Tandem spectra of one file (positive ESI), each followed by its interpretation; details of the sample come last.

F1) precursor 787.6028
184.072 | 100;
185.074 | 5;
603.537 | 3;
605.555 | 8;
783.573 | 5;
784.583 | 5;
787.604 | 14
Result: Ion formula probably C44H85NO8P+. Class: Glycerophospholipids. The selected precursor is its M+1 isotope peak. Estimated probability 0.89. It comes off at 10.3 min.

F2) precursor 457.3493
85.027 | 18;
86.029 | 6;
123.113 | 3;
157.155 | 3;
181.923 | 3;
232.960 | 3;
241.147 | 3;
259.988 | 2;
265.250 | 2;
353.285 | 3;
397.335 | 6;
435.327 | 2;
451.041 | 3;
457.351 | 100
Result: Not annotated. It comes off at 10.4 min.

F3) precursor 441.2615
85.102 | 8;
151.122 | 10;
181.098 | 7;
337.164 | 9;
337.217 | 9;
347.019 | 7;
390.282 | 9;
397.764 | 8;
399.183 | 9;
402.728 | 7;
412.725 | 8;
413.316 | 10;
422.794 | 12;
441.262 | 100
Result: Ion formula probably C22H42KO6+. This ion alone may not settle the call. It comes off at 10.6 min.

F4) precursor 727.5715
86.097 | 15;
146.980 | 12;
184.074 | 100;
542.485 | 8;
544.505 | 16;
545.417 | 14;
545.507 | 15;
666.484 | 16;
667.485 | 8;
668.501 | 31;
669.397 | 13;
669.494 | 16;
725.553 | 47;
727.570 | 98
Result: Tentatively the lipid SM 36:3;O2 (C41H79N2O6P, [M+H]+). Estimated probability 0.53. It comes off at 11.0 min.
Peaks: 86.097 C5H12N+; 544.505 C36H66NO2+; 668.501 C38H71NO6P+ loss of C3H9N; 669.494 C37H70N2O6P+ loss of C4H10; 727.570 precursor

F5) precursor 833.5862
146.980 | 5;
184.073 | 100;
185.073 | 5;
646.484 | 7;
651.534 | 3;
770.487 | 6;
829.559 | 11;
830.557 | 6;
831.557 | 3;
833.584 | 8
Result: Probably PC 40:7, C48H82NO8P, as [M+H]+. The selected precursor is its M+1 isotope peak. Estimated probability 0.74. It comes off at 11.2 min.

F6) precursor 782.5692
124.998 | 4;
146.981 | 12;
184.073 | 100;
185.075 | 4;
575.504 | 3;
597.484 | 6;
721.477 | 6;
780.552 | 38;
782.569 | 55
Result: Ion formula probably C44H81NO8P+. Class: Glycerophospholipids. Estimated probability 0.70. It comes off at 11.9 min.
Peaks: 184.073 C5H15NO4P+; 782.569 precursor

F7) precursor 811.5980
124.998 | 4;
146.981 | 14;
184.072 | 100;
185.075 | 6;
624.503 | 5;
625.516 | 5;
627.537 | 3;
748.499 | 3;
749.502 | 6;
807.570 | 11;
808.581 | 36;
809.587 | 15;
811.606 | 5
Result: Probably PC 38:4, C46H84NO8P, as [M+H]+. The selected precursor is its M+1 isotope peak. Estimated probability 0.71. It comes off at 12.4 min.

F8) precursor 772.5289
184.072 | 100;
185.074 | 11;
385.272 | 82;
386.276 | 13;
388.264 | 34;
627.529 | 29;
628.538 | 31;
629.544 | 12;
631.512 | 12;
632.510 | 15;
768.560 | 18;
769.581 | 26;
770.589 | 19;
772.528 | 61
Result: Ion formula probably C45H75NO7P+. Class: Glycerophospholipids. Estimated probability 0.82. It comes off at 12.8 min.
Peaks: 184.072 C5H15NO4P+; 388.264 C27H34NO+; 627.529 C41H71O4+; 628.538 C41H72O4+•; 772.528 precursor

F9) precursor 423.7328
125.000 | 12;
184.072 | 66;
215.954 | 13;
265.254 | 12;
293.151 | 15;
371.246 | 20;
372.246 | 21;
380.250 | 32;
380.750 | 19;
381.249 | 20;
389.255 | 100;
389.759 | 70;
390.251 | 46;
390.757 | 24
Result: Not annotated. It comes off at 13.3 min.

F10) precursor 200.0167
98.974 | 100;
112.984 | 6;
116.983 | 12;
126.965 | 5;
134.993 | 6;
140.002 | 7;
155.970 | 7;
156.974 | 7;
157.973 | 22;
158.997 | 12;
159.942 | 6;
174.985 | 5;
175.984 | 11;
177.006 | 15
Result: Reads as inorganic or metal-containing ion. Estimated probability 0.80. It comes off at 15.0 min.

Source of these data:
Organism or sample type: Mus musculus
MS platform: maXis
Run details: health: autism spectrum disorder model
Dataset: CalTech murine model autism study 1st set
